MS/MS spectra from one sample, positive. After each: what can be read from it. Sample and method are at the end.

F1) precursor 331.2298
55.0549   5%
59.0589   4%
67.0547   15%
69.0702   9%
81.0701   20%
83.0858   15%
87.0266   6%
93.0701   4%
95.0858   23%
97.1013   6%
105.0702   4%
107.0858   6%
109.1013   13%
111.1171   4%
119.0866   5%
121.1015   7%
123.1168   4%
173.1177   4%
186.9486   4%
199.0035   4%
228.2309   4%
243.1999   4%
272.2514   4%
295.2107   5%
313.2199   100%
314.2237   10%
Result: Losses from the precursor: H2O to 313.2199. Small ions: 121.1015 C9H13+, 109.1013 C8H13+, 107.0858 C8H11+, 97.1013 C7H13+, 95.0858 C7H11+, 83.0858 C6H11+, 81.0701 C6H9+, 69.0702 C5H9+, 67.0547 C5H7+. Tentative formulas, best first: C18H35O3S+ 0.47. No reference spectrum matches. RT = 345 s

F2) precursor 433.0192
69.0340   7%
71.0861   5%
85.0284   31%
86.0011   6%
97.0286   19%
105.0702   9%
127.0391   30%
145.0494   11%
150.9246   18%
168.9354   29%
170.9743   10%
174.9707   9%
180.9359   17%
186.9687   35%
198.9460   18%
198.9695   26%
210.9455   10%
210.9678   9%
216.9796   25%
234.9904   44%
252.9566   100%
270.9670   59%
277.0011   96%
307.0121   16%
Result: Losses from the precursor: C6H10O5 to 270.9670, C6H12O6 to 252.9566. Small ions: 127.0391 C6H7O3+, 105.0702 C8H9+, 97.0286 C5H5O2+, 85.0284 C4H5O2+, 71.0861 C5H11+, 69.0340 C4H5O+. Formula: undetermined. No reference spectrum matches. RT = 346 s

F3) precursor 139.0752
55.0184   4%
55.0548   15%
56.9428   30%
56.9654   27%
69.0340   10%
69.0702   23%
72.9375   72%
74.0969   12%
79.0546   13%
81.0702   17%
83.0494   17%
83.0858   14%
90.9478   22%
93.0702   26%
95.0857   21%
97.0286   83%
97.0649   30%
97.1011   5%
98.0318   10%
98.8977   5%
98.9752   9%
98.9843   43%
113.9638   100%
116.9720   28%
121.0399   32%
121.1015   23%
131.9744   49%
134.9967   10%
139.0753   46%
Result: Likely formula C8H10O2 ([M+H]+, ion C8H11O2+). Much of the strong signal is not assigned to this ion. RT = 349 s

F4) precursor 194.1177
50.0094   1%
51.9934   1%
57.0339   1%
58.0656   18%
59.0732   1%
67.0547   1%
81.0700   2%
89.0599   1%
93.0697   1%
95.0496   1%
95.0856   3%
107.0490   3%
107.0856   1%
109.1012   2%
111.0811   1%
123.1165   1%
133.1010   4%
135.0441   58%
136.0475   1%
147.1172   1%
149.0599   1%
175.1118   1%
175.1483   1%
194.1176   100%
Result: Likely formula C11H16NO2 ([M]+, ion C11H16NO2+). Confidence 0.85. RT = 352 s.
Candidates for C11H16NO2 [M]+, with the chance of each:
(4-carboxyphenyl)methyl-trimethylazanium, C[N+](C)(C)Cc1ccc(C(=O)O)cc1 54%
(3-carboxyphenyl)methyl-trimethylazanium, C[N+](C)(C)Cc1cccc(C(=O)O)c1 6%
none of these 40%
Fragment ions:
194.1176 = precursor
135.0441 = C8H7O2+ (loss of C3H9N)
133.1010 = C10H13+ (loss of CH3NO2)
109.1012 = C8H13+ (loss of C3H3NO2)
107.0490 = C7H7O+ (loss of C4H9NO)
95.0856 = C7H11+ (loss of C4H5NO2)
81.0700 = C6H9+
58.0656 = C3H8N+

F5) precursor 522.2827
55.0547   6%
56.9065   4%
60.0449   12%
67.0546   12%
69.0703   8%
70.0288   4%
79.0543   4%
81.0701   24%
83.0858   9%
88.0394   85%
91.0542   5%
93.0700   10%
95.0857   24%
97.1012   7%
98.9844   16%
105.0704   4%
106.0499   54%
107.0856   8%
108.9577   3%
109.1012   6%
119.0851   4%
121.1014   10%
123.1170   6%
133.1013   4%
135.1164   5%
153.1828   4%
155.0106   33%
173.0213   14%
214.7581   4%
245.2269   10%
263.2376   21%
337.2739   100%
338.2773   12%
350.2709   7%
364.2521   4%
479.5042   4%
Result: A weak lead: LPS 18:2, C24H44NO9P, [M+H]+. Confidence 0.66. RT = 355 s.
Fragment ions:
337.2739 = C21H37O3+
263.2376 = C18H31O+
245.2269 = C18H29+
173.0213 = C3H10O6P+
155.0106 = C3H8O5P+
135.1164 = C10H15+
133.1013 = C10H13+
123.1170 = C9H15+
121.1014 = C9H13+
109.1012 = C8H13+
107.0856 = C8H11+
106.0499 = C3H8NO3+
98.9844 = H4O4P+
97.1012 = C7H13+
95.0857 = C7H11+
93.0700 = C7H9+
91.0542 = C7H7+
88.0394 = C3H6NO2+
83.0858 = C6H11+
81.0701 = C6H9+
79.0543 = C6H7+
69.0703 = C5H9+
67.0546 = C5H7+
60.0449 = C2H6NO+
55.0547 = C4H7+

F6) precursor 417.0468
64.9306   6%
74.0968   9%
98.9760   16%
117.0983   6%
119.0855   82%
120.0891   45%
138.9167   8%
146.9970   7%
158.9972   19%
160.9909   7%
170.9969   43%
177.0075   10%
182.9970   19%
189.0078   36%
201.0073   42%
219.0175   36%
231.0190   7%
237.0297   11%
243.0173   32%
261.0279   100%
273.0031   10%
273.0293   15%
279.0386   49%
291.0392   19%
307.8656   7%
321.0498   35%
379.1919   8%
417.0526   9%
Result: Small ions: 119.0855 C9H11+, 74.0968 C4H12N+. Tentative formulas, best first: C13H19KN2O9P+ 0.12. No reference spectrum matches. RT = 358 s

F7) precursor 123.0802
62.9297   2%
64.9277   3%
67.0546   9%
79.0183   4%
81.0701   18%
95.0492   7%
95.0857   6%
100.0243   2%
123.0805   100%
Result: Ion formula probably C8H11O+. A better scan would help confirm this. Confidence 0.77. RT = 362 s.
Fragment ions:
123.0805 = precursor
95.0857 = C7H11+ (loss of CO)
95.0492 = C6H7O+ (loss of C2H4)
81.0701 = C6H9+ (loss of C2H2O)
79.0183 = C5H3O+ (loss of C3H8)
67.0546 = C5H7+ (loss of C3H4O)

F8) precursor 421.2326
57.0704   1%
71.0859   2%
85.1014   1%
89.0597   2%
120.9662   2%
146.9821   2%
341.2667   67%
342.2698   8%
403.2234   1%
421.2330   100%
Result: Likely Tri(butoxyethyl)phosphate, CCCCOCCOP(=O)(OCCOCCCC)OCCOCCCC (C18H39O7P, [M+Na]+). Class: Organic phosphoric acids and derivatives. Confidence 0.80. RT = 362 s.
Candidates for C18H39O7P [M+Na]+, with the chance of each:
Tri(butoxyethyl)phosphate, CCCCOCCOP(=O)(OCCOCCCC)OCCOCCCC 80%
none of these 20%
Fragment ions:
421.2330 = precursor
341.2667 = C18H38NaO4+ (loss of HPO3)

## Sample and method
MS platform: Q Exactive
Study design: Cheese-associated bacterial cultures were grown under different levels of iron limitation, with and without added iron, and extracted with methanol to look for siderophores. Cultures of two isolates and a CCA medium series are compared across dilution levels of the medium.
Run type: medium control
Study: Cheese culture extracts 20190516
MassIVE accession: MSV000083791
